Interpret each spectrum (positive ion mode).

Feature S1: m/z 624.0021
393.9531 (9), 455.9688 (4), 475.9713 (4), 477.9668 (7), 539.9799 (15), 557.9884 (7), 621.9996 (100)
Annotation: Likely inorganic or metal-containing ion. (p = 0.80). RT 793 s.

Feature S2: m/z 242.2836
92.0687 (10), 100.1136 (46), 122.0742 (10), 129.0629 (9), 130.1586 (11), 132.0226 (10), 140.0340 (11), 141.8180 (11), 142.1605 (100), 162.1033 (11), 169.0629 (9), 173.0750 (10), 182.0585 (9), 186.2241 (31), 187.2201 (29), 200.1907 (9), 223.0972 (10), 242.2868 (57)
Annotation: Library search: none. No formula scored well. Low-mass fragments fit 130.1586 C8H20N+. RT 973 s.

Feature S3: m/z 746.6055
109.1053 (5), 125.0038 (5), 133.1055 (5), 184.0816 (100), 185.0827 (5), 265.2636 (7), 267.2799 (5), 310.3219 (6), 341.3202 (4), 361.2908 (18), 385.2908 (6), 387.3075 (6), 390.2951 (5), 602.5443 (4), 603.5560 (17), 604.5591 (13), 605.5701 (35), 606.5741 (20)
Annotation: Ion formula probably C42H85NO7P+. This scan alone may not settle the call. RT 745 s.

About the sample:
Source: Homo sapiens
Instrument: maXis
Preparation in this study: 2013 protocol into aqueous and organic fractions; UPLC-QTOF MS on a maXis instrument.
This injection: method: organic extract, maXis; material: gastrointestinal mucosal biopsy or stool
Project: Human dataset
Accession: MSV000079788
